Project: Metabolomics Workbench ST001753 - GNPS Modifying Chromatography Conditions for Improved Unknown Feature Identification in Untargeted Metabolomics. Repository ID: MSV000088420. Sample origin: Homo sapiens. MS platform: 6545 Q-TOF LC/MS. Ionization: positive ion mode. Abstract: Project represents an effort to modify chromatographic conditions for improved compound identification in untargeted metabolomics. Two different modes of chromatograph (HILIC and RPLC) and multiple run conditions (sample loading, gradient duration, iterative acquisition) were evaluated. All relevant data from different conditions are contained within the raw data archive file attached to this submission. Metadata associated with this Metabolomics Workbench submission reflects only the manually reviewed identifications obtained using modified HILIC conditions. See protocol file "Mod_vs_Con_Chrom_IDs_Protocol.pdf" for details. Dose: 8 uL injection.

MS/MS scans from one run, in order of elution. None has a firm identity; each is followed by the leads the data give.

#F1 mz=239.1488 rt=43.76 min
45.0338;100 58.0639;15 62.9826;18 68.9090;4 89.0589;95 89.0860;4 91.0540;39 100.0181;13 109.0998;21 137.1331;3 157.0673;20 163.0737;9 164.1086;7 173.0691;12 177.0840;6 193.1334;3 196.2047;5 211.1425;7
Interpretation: Tentatively pentaethylene glycol, OCCOCCOCCOCCOCCO (C10H22O6, [M+H]+).
Annotated peaks: 45.0338 C2H5O+ | 89.0589 C4H9O2+ | 91.0540 C7H7+
Ranked candidates for C10H22O6 [M+H]+: 52% pentaethylene glycol, OCCOCCOCCOCCOCCO | 48% none of these

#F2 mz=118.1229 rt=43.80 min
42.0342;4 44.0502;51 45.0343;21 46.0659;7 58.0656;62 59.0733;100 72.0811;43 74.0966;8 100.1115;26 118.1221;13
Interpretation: [M+H]+ of C6H15NO, probably N,N-Diethylethanolamine, CCN(CC)CCO. Class: Organonitrogen compounds.
Annotated peaks: 44.0502 C2H6N+ (loss of C4H10O) | 45.0343 C2H5O+ (loss of C4H11N) | 46.0659 C2H8N+ (loss of C4H8O) | 58.0656 C3H8N+ (loss of C3H8O) | 72.0811 C4H10N+ (loss of C2H6O) | 74.0966 C4H12N+ (loss of C2H4O) | 100.1115 C6H14N+ (loss of H2O) | 118.1221 C6H16NO+ precursor
Ranked candidates for C6H15NO [M+H]+: 80% N,N-Diethylethanolamine, CCN(CC)CCO | 20% none of these

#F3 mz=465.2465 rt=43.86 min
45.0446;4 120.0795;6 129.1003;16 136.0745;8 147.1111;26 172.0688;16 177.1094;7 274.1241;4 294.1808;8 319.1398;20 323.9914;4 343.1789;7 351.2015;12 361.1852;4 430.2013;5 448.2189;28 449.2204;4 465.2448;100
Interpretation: Tentative composition C21H33N6O6+. A better scan would help confirm this.
Annotated peaks: 136.0745 C6H8N4+• | 294.1808 C15H24N3O3+ | 319.1398 C15H19N4O4+ | 351.2015 C17H27N4O4+ | 361.1852 C18H25N4O4+ | 448.2189 C21H30N5O6+ (loss of NH3) | 465.2448 C21H33N6O6+ precursor

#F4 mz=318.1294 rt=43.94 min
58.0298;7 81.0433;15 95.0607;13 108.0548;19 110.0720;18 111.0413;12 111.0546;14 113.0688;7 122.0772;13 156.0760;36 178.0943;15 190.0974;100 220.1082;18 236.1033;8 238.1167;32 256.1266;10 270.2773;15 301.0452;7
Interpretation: Ion C12H20N3O7+, likely [M+H]+ of C12H19N3O7; structure open. Class: Carboxylic acids and derivatives. A better scan would help confirm this.
Annotated peaks: 95.0607 C5H7N2+ | 108.0548 C5H6N3+ | 110.0720 C5H8N3+ | 111.0546 C5H7N2O+ | 156.0760 C6H10N3O2+ | 190.0974 C10H12N3O+ | 220.1082 C11H14N3O2+ (loss of CH6O5) | 236.1033 C11H14N3O3+ (loss of CH6O4)
Ranked candidates for C12H19N3O7 [M+H]+: 18% <small>D</small>-Fructose-<small>L</small>-histidine, O=C(O)C(Cc1cnc[nH]1)NCC(=O)C(O)C(O)C(O)CO | 11% N-(1-Deoxy-1-fructosyl)histidine, O=C(O)C(Cc1c[nH]cn1)NCC1(O)OC(CO)C(O)C1O | 4% O=C(O)C(Cc1cnc[nH]1)NCC1(O)OCC(O)C(O)C1O | 67% none of these

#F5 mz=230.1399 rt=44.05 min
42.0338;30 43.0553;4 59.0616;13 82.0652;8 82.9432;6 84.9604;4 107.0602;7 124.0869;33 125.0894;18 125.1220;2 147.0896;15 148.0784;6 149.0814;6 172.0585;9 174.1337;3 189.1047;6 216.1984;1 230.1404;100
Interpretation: Ion formula C12H16N5+; adduct and structure open. Class: Diazines. A better scan would help confirm this.
Annotated peaks: 42.0338 C2H4N+ | 82.0652 C5H8N+ | 107.0602 C6H7N2+ | 124.0869 C6H10N3+ | 149.0814 C7H9N4+ (loss of C5H7N) | 230.1404 C12H16N5+ precursor

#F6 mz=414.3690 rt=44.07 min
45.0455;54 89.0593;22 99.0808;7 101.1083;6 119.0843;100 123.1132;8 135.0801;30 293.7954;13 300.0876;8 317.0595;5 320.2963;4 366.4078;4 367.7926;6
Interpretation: Low-mass fragments fit 99.0808 C6H11O+, 89.0593 C4H9O2+. Often a marker: 89.0593 (polyethylene glycol unit); isomers are possible.

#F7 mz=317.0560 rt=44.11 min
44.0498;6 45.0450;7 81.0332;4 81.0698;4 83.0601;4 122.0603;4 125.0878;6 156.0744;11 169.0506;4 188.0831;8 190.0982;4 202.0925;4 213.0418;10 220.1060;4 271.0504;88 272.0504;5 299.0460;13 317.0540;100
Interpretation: Tentative formulas, best first: C12H15Cl2N4O2+ (67% of fragment height). Precursor loses H2O to 299.0460, CH2O2 to 271.0504. Low-mass fragments fit 44.0498 C2H6N+.

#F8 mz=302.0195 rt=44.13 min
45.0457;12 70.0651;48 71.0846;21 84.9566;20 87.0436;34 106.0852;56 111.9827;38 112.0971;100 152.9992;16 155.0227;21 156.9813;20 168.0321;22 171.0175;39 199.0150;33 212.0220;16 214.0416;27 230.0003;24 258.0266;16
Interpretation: Low-mass fragments fit 87.0436 C4H7O2+, 71.0846 C5H11+, 70.0651 C4H8N+. Often a marker: 70.0651 (proline immonium); isomers are possible.

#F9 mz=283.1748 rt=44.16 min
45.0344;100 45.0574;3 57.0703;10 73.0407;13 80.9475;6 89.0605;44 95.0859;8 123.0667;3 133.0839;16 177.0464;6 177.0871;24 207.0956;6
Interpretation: Tentative composition C12H27O7+. A better scan would help confirm this.

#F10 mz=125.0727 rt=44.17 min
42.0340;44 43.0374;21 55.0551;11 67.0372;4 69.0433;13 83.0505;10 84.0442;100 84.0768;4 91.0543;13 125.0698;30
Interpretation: Low-mass fragments fit 42.0340 C2H4N+.

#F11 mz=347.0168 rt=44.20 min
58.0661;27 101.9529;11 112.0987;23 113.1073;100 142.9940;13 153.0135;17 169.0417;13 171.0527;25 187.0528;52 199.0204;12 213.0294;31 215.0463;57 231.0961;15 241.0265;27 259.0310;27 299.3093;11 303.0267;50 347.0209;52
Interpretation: Precursor loses CO2 to 303.0267. Low-mass fragments fit 113.1073 C6H13N2+.

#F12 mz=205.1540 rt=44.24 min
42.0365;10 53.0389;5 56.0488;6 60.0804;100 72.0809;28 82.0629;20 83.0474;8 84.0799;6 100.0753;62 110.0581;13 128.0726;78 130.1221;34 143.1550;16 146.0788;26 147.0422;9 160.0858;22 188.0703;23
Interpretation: Tentative composition C9H21N2O3+.
Annotated peaks: 53.0389 C4H5+ | 56.0488 C3H6N+ | 60.0804 C3H10N+ | 72.0809 C4H10N+ | 84.0799 C5H10N+ | 100.0753 C5H10NO+ | 130.1221 C7H16NO+ (loss of C2H5NO2) | 143.1550 C8H19N2+ (loss of CH2O3)

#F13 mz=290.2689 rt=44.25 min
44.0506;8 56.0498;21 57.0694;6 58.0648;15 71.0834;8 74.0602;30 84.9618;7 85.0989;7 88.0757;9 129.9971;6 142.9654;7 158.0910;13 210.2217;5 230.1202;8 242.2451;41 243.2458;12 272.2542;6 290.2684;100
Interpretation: Ion formula C16H36NO3+; adduct and structure open. A better scan would help confirm this.

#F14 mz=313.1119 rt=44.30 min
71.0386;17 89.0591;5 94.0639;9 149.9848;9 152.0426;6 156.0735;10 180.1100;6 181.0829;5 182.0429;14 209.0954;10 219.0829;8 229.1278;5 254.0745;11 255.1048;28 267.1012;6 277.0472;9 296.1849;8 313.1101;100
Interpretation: Tentative composition C10H18N4NaO6+. Class: Carboxylic acids and derivatives.
Annotated peaks: 89.0591 C4H9O2+ | 152.0426 C4H7N3NaO2+ | 156.0735 C4H11N3NaO2+ | 180.1100 C7H15N3NaO+ | 181.0829 C8H14NaO3+ | 182.0429 C6H9NNaO4+ | 219.0829 C7H16NaO6+ (loss of C3H2N4) | 229.1278 C7H18N4NaO3+ (loss of C3O3) | 254.0745 C8H13N3NaO5+ (loss of C2H5NO) | 255.1048 C8H16N4NaO4+ (loss of C2H2O2) | 313.1101 C10H18N4NaO6+ precursor
Ranked candidates for C10H18N4O6 [M+Na]+: 9% Argininosuccinic acid, N=C(NCCCC(N)C(=O)O)NC(CC(=O)O)C(=O)O | 4% NC(=O)CN(CCN(CC(N)=O)CC(=O)O)CC(=O)O | 87% none of these

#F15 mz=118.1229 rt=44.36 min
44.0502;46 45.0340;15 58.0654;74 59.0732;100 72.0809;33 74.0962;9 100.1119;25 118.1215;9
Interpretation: [M+H]+ of C6H15NO, probably N,N-Diethylethanolamine, CCN(CC)CCO. Class: Organonitrogen compounds.
Annotated peaks: 44.0502 C2H6N+ (loss of C4H10O) | 45.0340 C2H5O+ (loss of C4H11N) | 58.0654 C3H8N+ (loss of C3H8O) | 72.0809 C4H10N+ (loss of C2H6O) | 74.0962 C4H12N+ (loss of C2H4O) | 100.1119 C6H14N+ (loss of H2O) | 118.1215 C6H16NO+ precursor
Ranked candidates for C6H15NO [M+H]+: 80% N,N-Diethylethanolamine, CCN(CC)CCO | 20% none of these
